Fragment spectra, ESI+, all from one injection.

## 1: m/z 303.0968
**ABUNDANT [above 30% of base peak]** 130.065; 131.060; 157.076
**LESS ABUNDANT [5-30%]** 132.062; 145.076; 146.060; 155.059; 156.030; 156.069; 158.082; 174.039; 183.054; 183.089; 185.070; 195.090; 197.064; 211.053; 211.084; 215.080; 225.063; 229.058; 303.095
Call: Best ion formula, uncertain: C15H15N2O5+. Observed at 3.6 min.
Annotated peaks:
303.095 precursor
229.058 C12H9N2O3+ loss of C3H6O2
215.080 C12H11N2O2+ loss of C3H4O3
195.090 C13H11N2+
185.070 C11H9N2O+
183.054 C11H7N2O+
174.039 C6H8NO5+
157.076 C10H9N2+
156.030 C6H6NO4+
155.059 C10H7N2+
146.060 C9H8NO+
145.076 C9H9N2+
131.060 C8H7N2+
130.065 C9H8N+

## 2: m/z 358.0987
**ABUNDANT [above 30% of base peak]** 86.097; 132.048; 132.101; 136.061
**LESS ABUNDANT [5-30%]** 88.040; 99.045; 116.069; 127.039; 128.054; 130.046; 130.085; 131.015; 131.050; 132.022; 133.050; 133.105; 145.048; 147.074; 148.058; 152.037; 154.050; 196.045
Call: Ion C12H24NO7S2+, likely [M+H]+ of C12H23NO7S2; structure open. Class: Organooxygen compounds. A better scan would help confirm this. Observed at 0.3 min.
Ranked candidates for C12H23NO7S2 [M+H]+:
0.20 CS(=O)CCCCC(=NO)SC1OC(CO)C(O)C(O)C1O
0.80 something else
Annotated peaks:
154.050 C7H8NO3+
152.037 C4H10NO3S+
145.048 C6H9O4+
136.061 C4H10NO4+
132.101 C6H14NO2+
132.048 C5H10NOS+
131.015 C5H7O2S+
130.085 C6H12NO2+
128.054 C6H10NS+
127.039 C6H7O3+
99.045 C5H7O2+
88.040 C3H6NO2+
86.097 C5H12N+

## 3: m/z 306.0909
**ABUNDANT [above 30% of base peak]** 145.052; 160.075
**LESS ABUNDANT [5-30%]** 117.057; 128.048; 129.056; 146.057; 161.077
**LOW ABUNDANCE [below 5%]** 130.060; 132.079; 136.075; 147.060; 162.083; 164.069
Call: Tentative formulas, best first: C14H16N3O3S+ 0.79. If right, neutral C14H15N3O3S, [M+H]+. Under C14H16N3O3S+: fragment formulas: 160.075 C10H10NO+, 128.048 C9H6N+. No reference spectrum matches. Observed at 3.9 min.

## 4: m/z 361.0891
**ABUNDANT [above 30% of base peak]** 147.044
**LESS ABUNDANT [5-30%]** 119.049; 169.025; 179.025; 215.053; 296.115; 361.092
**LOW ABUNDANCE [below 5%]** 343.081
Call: [M+Na]+ of C16H18O8; probably O=C(C=Cc1ccc(O)cc1)OC1CC(O)(C(=O)O)CC(O)C1O or a near isomer. Class: Organooxygen compounds. Observed at 1.5 min.
Ranked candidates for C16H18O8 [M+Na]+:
0.20 O=C(C=Cc1ccc(O)cc1)OC1CC(O)(C(=O)O)CC(O)C1O
0.11 4-P-Coumaroylquinic acid, O=C(C=Cc1ccc(O)cc1)OC1C(O)CC(O)(C(=O)O)CC1O
0.04 O=C(C=Cc1ccc(O)cc1)OC(=O)C1(O)CC(O)C(O)C(O)C1
0.65 something else
Annotated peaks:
361.092 precursor
343.081 C16H16NaO7+ loss of H2O
169.025 C9H6NaO2+
147.044 C9H7O2+
119.049 C8H7O+

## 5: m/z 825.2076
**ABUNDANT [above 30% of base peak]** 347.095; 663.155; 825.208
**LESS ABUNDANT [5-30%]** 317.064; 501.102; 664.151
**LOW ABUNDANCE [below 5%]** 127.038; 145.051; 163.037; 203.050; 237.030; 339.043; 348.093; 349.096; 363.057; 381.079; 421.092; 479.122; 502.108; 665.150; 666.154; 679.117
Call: Best ion formula, uncertain: C34H42NaO22+. Observed at 3.1 min.
Annotated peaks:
825.208 precursor
163.037 C7H8NaO3+
127.038 C6H7O3+

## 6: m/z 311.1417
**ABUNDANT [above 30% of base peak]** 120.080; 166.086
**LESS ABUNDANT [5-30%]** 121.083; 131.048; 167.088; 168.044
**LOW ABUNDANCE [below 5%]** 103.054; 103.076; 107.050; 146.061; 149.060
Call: Best ion formula, uncertain: C15H23N2O3S+. Observed at 0.5 min.
Annotated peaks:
168.044 C11H6NO+
166.086 C9H12NO2+
149.060 C9H9O2+
131.048 C9H7O+
120.080 C8H10N+

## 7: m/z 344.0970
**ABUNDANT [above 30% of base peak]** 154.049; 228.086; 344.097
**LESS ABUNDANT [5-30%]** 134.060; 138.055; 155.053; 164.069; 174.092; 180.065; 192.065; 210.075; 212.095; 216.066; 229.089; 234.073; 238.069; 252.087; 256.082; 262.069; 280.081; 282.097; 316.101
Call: Best ion formula, uncertain: C14H18NO9+. Observed at 0.7 min.
Annotated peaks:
344.097 precursor
316.101 C13H18NO8+ loss of CO
282.097 C13H16NO6+ loss of CH2O3
280.081 C13H14NO6+ loss of CH2O2 + H2O
262.069 C13H12NO5+ loss of CH6O4
256.082 C11H14NO6+ loss of C3H4O3
252.087 C12H14NO5+ loss of C2H4O4
238.069 C11H12NO5+
228.086 C10H14NO5+
216.066 C12H10NO3+
210.075 C10H12NO4+
192.065 C10H10NO3+
180.065 C9H10NO3+
174.092 C11H12NO+
164.069 C9H10NO2+
154.049 C7H8NO3+
138.055 C7H8NO2+
134.060 C8H8NO+

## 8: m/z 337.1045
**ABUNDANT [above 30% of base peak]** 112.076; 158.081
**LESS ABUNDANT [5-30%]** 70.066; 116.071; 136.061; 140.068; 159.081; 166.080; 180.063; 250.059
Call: Low-mass fragments fit 116.071 C5H10NO2+, 70.066 C4H8N+. Formula: undetermined. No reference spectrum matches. Observed at 0.6 min.

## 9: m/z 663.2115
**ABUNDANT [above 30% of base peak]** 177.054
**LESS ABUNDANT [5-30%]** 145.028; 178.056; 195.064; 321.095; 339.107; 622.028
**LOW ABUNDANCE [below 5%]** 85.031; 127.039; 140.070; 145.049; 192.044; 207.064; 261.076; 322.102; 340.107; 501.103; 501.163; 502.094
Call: [M+H-H2O]+ of C28H40O19; a weak lead is COc1cc(C=CC(=O)OCC2OC(OC3(CO)OC(CO)C(O)C3O)C(O)C(O)C2OC2OC(CO)C(O)C(O)C2O)ccc1O or something close to it. Observed at 3.7 min.
Annotated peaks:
339.107 C16H19O8+
321.095 C16H17O7+
195.064 C10H11O4+
177.054 C10H9O3+
145.028 C9H5O2+

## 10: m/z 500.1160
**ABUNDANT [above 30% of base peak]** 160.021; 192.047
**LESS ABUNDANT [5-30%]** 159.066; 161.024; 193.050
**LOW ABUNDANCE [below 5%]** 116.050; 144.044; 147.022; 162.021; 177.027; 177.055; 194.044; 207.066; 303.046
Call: Tentative formulas, best first: C22H23NNaO11+ 0.29. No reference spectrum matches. Observed at 3.6 min.

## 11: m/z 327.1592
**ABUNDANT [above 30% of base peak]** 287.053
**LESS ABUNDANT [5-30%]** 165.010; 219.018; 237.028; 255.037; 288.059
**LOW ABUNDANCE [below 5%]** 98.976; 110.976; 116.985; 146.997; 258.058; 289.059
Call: Composition C20H23O4+; not identified further. A better scan would help confirm this. Some main peaks are unassigned, so the spectrum may be mixed. Observed at 3.7 min.

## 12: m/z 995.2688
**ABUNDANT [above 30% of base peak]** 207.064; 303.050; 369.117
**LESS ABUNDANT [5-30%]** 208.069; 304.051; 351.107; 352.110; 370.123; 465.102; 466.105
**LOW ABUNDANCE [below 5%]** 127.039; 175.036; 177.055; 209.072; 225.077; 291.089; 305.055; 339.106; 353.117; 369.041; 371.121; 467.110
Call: [M+H]+ of C44H50O26; a weak lead is COc1cc(C=CC(=O)OCC2OC(OC3C(Oc4c(-c5ccc(O)c(O)c5)oc5cc(OC6OC(CO)C(O)C(O)C6O)cc(O)c5c4=O)OC(CO)C(O)C3O)C(O)C(O)C2O)cc(OC)c1O or something close to it. Class: Flavonoids. Observed at 3.2 min.
Ranked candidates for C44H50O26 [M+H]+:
0.13 COc1cc(C=CC(=O)OC2C(OC3C(Oc4c(-c5ccc(O)c(O)c5)oc5cc(OC6OC(CO)C(O)C(O)C6O)cc(O)c5c4=O)OC(CO)C(O)C3O)OC(CO)C(O)C2O)cc(OC)c1O
0.07 COc1cc(C=CC(=O)OCC2OC(OC3C(Oc4c(-c5ccc(O)c(O)c5)oc5cc(OC6OC(CO)C(O)C(O)C6O)cc(O)c5c4=O)OC(CO)C(O)C3O)C(O)C(O)C2O)cc(OC)c1O
0.06 COc1cc(C=CC(=O)OC2C(OCC3OC(Oc4cc(O)c5c(=O)c(OC6OC(CO)C(O)C(O)C6O)c(-c6ccc(O)c(O)c6)oc5c4)C(O)C(O)C3O)OC(CO)C(O)C2O)cc(OC)c1O
0.03 COc1cc(C=CC(=O)OCC2OC(OC3C(Oc4c(-c5ccc(O)c(O)c5)oc5cc(O)cc(O)c5c4=O)OC(CO)C(O)C3O)C(OC3OC(CO)C(O)C(O)C3O)C(O)C2O)cc(OC)c1O (in silico)
0.71 something else
Annotated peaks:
465.102 C21H21O12+
369.117 C17H21O9+
351.107 C17H19O8+
303.050 C15H11O7+
207.064 C11H11O4+

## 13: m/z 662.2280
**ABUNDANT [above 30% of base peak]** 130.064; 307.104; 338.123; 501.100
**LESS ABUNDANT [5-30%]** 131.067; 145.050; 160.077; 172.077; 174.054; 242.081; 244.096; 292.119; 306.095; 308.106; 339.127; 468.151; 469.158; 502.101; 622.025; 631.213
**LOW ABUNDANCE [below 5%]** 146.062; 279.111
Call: Best ion formula, uncertain: C28H40NO17+. Observed at 3.6 min.
Annotated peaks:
338.123 C16H20NO7+
306.095 C15H16NO6+
292.119 C15H18NO5+
244.096 C14H14NO3+
242.081 C14H12NO3+
174.054 C10H8NO2+
172.077 C11H10NO+
160.077 C10H10NO+
145.050 C6H9O4+
130.064 C9H8N+

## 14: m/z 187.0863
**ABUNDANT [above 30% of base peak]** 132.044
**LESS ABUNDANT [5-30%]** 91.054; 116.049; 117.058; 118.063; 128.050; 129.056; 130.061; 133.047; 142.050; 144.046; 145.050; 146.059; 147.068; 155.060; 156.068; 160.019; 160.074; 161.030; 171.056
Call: [M+H]+ of C11H10N2O; a weak lead is Caulilexin C, COn1cc(CC#N)c2ccccc21 or something close to it. Class: Indoles and derivatives. Observed at 3.4 min.
Ranked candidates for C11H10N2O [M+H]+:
0.32 Caulilexin C, COn1cc(CC#N)c2ccccc21
0.68 something else
Annotated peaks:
171.056 C10H7N2O+ loss of CH4
160.074 C10H10NO+ loss of HCN
155.060 C10H7N2+ loss of CH4O
146.059 C9H8NO+ loss of C2H3N
132.044 C8H6NO+ loss of C3H5N
128.050 C9H6N+ loss of C2H5NO
116.049 C8H6N+ loss of C3H5NO
91.054 C7H7+ loss of C4H4N2O

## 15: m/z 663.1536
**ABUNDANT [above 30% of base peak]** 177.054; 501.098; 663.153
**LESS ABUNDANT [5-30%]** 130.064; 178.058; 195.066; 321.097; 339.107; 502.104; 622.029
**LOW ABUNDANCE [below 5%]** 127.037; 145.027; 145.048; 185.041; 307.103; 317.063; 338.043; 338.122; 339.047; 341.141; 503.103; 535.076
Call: Best ion formula, uncertain: C28H32NaO17+. Observed at 3.6 min.
Annotated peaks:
663.153 precursor
501.098 C22H22NaO12+
321.097 C16H17O7+
195.066 C10H11O4+

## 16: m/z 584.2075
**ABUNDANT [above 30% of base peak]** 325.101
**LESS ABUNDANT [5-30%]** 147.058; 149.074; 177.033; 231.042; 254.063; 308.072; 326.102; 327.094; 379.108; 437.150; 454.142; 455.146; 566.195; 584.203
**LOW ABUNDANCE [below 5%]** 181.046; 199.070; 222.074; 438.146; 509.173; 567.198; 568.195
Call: Best ion formula, uncertain: C21H38N5O10S2+. Observed at 1.7 min.
Annotated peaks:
584.203 precursor
566.195 C21H36N5O9S2+ loss of H2O
509.173 C19H33N4O8S2+ loss of C2H5NO2
149.074 C5H13N2OS+
147.058 C5H11N2OS+

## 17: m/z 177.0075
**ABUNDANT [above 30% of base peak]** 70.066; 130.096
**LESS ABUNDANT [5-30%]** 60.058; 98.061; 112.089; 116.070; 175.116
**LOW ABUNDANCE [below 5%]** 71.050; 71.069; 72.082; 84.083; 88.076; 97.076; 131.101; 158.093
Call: Formula: undetermined. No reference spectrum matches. Observed at 0.2 min.

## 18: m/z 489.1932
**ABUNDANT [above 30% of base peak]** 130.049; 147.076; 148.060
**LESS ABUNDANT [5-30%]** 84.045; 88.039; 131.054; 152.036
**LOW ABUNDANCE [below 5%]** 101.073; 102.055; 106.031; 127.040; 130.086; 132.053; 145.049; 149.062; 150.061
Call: Low-mass fragments fit 88.039 C3H6NO2+, 84.045 C4H6NO+. Formula: undetermined. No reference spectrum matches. Observed at 0.3 min.

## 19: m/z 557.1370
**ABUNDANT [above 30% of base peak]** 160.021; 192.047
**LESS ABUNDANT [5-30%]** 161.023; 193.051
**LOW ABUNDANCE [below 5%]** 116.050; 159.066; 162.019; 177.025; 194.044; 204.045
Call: Tentative formulas, best first: C24H26N2NaO12+ 0.14. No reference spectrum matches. Observed at 3.6 min.

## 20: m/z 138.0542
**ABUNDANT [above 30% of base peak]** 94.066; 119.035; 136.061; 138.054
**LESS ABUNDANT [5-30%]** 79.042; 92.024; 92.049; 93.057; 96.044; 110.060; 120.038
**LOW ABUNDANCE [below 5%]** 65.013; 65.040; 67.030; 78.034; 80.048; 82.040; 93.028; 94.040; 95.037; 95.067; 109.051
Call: Composition C7H8NO2+; not identified further. Class: Pyridines and derivatives. Observed at 0.3 min.
Annotated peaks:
138.054 precursor
110.060 C6H8NO+ loss of CO
96.044 C5H6NO+ loss of C2H2O
94.066 C6H8N+ loss of CO2
92.049 C6H6N+ loss of CH2O2
78.034 C5H4N+ loss of C2H4O2

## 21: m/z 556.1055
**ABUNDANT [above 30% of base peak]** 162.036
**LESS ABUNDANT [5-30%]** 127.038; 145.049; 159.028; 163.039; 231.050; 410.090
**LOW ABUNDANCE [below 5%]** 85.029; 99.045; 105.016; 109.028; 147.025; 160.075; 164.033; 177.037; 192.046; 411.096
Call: Tentative formulas, best first: C30H22NO8S+ 0.20. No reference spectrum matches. Observed at 3.5 min.

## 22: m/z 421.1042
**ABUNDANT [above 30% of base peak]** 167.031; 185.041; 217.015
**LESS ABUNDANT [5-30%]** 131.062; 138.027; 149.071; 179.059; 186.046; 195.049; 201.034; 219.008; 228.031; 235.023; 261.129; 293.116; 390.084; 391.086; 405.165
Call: Ion C17H22N2NaO7S+, likely [M+Na]+ of C17H22N2O7S; structure open. Observed at 3.3 min.
Ranked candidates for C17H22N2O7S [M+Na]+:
0.20 COn1cc(CC(=NO)SC2OC(CO)C(O)C(O)C2O)c2ccccc21 (in silico)
0.80 something else
Annotated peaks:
149.071 C8H9N2O+
131.062 C5H11N2S+

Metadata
Source given for the study: food metagenome
MS platform: maXis
Preparation in this study: Global FoodOmics ethanol extraction; C18 reversed-phase UHPLC; Bruker maXis Impact QTOF, positive polarity data-dependent LC-MS/MS.
Extract: ethanol
Material: Garden Broccoli from heirloom seeds
Method: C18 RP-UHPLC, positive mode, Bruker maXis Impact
Food type: Broccoli_raw
Setting: food
Study: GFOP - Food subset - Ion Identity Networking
